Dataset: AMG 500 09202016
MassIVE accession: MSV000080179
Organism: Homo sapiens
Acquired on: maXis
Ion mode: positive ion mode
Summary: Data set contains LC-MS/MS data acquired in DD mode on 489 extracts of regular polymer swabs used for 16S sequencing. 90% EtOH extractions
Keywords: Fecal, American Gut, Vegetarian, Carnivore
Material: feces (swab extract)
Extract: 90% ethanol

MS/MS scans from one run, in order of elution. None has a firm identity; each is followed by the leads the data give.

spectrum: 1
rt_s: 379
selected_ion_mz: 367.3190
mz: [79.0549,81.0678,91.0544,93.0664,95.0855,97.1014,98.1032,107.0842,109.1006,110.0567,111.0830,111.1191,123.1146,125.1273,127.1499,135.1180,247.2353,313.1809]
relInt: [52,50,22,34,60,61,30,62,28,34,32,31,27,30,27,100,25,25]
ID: Fragments with one fitting formula: 109.1006 C8H13+, 97.1014 C7H13+, 95.0855 C7H11+, 91.0544 C7H7+. Formula: undetermined. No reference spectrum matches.

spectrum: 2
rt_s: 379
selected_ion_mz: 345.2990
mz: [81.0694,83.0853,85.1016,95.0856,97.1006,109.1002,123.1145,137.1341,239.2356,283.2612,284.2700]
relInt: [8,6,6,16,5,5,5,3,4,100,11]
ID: The ion is C20H41O4+. This scan alone may not settle the call.

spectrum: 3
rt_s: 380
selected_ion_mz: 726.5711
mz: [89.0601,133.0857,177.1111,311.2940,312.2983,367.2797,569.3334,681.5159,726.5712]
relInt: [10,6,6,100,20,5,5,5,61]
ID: [M+NH4]+ of C38H76O11; a weak lead is CCCCCCCCCCCCCCCCCC(=O)OCCOCCOCCOCCOCCOCCOCCOCCOCCOCC or something close to it. Estimated probability 0.69.
Assigned peaks: 311.2940 C20H39O2+ | 681.5159 C36H73O11+ loss of C2H7N | 726.5712 C38H80NO11+ precursor
Possible structures for C38H76O11 [M+NH4]+ (probability): CCCCCCCCCCCCCCCCCC(=O)OCCOCCOCCOCCOCCOCCOCCOCCOCCOCC: 0.69 | other: 0.31

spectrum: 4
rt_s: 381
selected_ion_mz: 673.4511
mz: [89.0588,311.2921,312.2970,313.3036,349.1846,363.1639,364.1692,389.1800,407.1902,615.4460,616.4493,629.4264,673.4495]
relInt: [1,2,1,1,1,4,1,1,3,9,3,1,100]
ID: Likely CCCCCCCCCCCCCCCCCC(=O)OCCOCCOCCOCCOCCOCCOCCOCC(=O)O or a close isomer (C34H66O11, [M+Na]+). Estimated probability 0.74.
Assigned peaks: 89.0588 C4H9O2+ | 349.1846 C16H29O8+ | 363.1639 C16H27O9+ | 407.1902 C18H31O10+ | 615.4460 C34H63O9+ loss of H3NaO2 | 673.4495 C34H66NaO11+ precursor
Possible structures for C34H66O11 [M+Na]+ (probability): CCCCCCCCCCCCCCCCCC(=O)OCCOCCOCCOCCOCCOCCOCCOCC(=O)O: 0.74 | other: 0.26

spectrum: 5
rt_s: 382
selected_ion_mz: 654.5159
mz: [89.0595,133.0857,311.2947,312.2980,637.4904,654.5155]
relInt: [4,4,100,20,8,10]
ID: Likely CCCCCCCCCCCCCCCCCC(=O)OCCOCCOCCOCCOCCOCCOCCOCCO or a close isomer (C34H68O10, [M+NH4]+). Class: Fatty Acyls. Estimated probability 0.73.
Assigned peaks: 311.2947 C20H39O2+ | 654.5155 C34H72NO10+ precursor
Possible structures for C34H68O10 [M+NH4]+ (probability): CCCCCCCCCCCCCCCCCC(=O)OCCOCCOCCOCCOCCOCCOCCOCCO: 0.73 | other: 0.27

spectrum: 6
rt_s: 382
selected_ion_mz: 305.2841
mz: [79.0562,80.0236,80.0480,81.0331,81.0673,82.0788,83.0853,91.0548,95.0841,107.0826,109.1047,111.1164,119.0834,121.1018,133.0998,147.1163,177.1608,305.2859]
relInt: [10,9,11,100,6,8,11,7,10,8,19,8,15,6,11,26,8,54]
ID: Fragments with one fitting formula: 147.1163 C11H15+, 111.1164 C8H15+, 83.0853 C6H11+, 81.0331 C5H5O+. Ranked ion formulas (unconfirmed): C21H37O+, score 0.36. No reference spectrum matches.

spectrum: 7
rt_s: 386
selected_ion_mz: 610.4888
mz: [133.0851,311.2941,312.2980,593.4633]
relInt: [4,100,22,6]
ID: [M+NH4]+ of C32H64O9; a weak lead is CCCCCCCCCCCCCCCCCC(=O)OCCOCCOCCOCCOCCOCCOCCO or something close to it. Estimated probability 0.58.
Assigned peaks: 311.2941 C20H39O2+ | 593.4633 C32H65O9+ loss of NH3
Possible structures for C32H64O9 [M+NH4]+ (probability): CCCCCCCCCCCCCCCCCC(=O)OCCOCCOCCOCCOCCOCCOCCO: 0.58 | other: 0.42

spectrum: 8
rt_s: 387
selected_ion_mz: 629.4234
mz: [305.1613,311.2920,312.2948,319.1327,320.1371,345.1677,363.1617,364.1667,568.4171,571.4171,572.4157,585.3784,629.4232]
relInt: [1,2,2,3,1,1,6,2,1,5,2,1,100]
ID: [M+Na]+ of C32H62O10; a weak lead is CCCCCCCCCCCCCCCCCC(=O)OCCOCCOCCOCCOCCOCCOCC(=O)O or something close to it.
